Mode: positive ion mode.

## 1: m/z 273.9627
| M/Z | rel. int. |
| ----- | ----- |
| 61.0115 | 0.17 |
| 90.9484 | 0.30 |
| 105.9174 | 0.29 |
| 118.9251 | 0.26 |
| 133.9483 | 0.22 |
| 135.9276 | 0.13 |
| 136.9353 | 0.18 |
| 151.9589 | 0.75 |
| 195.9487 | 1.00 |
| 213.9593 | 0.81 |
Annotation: Likely inorganic or metal-containing ion. RT 1.3 min.

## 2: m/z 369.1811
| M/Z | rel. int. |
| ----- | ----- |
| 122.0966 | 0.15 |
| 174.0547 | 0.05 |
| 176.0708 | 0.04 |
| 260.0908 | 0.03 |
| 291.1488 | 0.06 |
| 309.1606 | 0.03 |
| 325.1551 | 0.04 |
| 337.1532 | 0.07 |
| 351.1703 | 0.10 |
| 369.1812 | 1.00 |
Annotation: Ion C21H25N2O4+, likely [M+H]+ of C21H24N2O4; structure open. RT 1.3 min.
Peaks:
122.0966 C8H12N+
174.0547 C10H8NO2+ (C11H17NO2 lost)
176.0708 C10H10NO2+ (C11H15NO2 lost)
291.1488 C19H19N2O+ (C2H6O3 lost)
309.1606 C19H21N2O2+ (C2H4O2 lost)
325.1551 C19H21N2O3+ (C2H4O lost)
351.1703 C21H23N2O3+ (H2O lost)
369.1812 precursor

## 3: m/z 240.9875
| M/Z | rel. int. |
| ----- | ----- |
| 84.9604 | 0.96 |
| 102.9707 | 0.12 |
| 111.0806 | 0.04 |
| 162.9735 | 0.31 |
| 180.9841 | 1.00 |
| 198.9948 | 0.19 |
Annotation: Likely inorganic or metal-containing ion. RT 1.3 min.

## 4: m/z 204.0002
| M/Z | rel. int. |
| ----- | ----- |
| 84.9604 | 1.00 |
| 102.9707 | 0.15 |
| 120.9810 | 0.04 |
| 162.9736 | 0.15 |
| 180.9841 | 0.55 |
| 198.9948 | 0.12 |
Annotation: Likely inorganic or metal-containing ion. RT 1.4 min.

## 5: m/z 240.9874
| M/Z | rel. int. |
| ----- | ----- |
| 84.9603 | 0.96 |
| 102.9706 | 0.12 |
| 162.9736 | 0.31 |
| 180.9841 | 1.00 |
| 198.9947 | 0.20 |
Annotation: Likely inorganic or metal-containing ion. RT 1.4 min.

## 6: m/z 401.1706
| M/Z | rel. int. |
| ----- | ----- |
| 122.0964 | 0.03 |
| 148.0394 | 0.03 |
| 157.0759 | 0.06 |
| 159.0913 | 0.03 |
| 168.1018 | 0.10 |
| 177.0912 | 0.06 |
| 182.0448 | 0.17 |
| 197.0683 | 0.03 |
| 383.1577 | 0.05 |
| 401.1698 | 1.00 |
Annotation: Ion C21H25N2O6+, likely [M+H]+ of C21H24N2O6; structure open. A better scan would help confirm this. RT 1.4 min.
Peaks:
122.0964 C8H12N+
148.0394 C8H6NO2+
157.0759 C10H9N2+
159.0913 C10H11N2+
168.1018 C9H14NO2+
177.0912 C11H13O2+
182.0448 C8H8NO4+
197.0683 C9H11NO4+•
401.1698 precursor

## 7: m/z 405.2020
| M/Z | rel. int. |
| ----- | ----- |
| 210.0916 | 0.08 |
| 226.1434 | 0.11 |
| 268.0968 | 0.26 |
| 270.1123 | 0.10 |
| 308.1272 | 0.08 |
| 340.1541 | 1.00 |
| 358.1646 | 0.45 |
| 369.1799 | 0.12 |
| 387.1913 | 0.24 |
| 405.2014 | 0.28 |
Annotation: Ion C21H29N2O6+, likely [M+H]+ of C21H28N2O6; structure open. A better scan would help confirm this. RT 1.4 min.
Peaks:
210.0916 C14H12NO+ (C7H17NO5 lost)
226.1434 C12H20NO3+ (C9H9NO3 lost)
270.1123 C16H16NO3+ (C5H13NO3 lost)
340.1541 C20H22NO4+ (CH7NO2 lost)
358.1646 C20H24NO5+ (CH5NO lost)
387.1913 C21H27N2O5+ (H2O lost)
405.2014 precursor

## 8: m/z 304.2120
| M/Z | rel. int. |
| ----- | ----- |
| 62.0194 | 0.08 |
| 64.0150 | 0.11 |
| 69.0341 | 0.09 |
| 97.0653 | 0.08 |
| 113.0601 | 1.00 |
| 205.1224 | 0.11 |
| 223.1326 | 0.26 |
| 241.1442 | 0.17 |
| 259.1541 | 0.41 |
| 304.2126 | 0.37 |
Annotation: Tentative composition C15H30NO5+. The call may need more than this one scan. RT 1.4 min.
Peaks:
69.0341 C4H5O+
97.0653 C6H9O+
113.0601 C6H9O2+ (C9H21NO3 lost)
205.1224 C13H17O2+ (C2H13NO3 lost)
223.1326 C13H19O3+ (C2H11NO2 lost)
241.1442 C13H21O4+ (C2H9NO lost)
259.1541 C13H23O5+ (C2H7N lost)
304.2126 precursor

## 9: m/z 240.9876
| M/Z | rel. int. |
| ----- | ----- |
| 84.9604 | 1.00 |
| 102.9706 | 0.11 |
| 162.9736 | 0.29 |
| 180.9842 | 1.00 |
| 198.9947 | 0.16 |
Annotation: Likely inorganic or metal-containing ion. A better scan would help confirm this. RT 1.4 min.

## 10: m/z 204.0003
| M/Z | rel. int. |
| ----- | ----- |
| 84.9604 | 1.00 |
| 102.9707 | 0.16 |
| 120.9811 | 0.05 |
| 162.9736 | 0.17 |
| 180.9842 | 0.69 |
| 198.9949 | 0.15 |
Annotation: Likely inorganic or metal-containing ion. RT 1.4 min.

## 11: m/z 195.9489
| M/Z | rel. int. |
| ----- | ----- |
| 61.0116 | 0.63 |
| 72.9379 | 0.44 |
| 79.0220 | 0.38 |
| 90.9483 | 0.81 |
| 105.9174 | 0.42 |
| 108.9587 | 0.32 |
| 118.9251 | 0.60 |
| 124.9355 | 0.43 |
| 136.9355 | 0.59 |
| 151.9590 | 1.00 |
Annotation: Likely inorganic or metal-containing ion. RT 1.4 min.

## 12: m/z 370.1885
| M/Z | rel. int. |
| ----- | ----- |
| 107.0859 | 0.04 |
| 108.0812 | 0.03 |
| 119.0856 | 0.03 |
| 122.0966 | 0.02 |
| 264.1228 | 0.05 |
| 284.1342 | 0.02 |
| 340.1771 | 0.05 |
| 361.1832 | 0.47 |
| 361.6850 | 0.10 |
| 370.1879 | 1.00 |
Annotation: Fragments with one fitting formula: 119.0856 C9H11+, 108.0812 C7H10N+, 107.0859 C8H11+. Formula: undetermined. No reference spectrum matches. RT 1.4 min.

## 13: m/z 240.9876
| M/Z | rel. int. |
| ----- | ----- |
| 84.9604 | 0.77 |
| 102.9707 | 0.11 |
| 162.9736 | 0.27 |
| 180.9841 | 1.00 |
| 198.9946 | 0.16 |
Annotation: Likely inorganic or metal-containing ion. RT 1.4 min.

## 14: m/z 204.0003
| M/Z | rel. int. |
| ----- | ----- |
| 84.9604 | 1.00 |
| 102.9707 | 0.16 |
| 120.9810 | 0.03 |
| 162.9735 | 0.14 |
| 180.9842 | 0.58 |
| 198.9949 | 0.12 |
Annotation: Likely inorganic or metal-containing ion. RT 1.4 min.

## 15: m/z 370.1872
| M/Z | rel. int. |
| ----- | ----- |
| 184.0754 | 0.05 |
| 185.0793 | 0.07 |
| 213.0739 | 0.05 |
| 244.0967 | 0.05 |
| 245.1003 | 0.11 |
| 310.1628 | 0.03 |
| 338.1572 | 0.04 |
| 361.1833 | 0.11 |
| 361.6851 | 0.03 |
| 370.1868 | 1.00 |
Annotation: Formula: undetermined. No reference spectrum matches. RT 1.5 min.

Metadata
Sample origin: Tabernaemontana bovina
Mass spectrometer: Q Exactive
This injection: extract: ethyl acetate (100%); material: leaves; method: Q Exactive, reverse phase C18, ESI positive
Project: sdiv ecometabolomics toydataset
MassIVE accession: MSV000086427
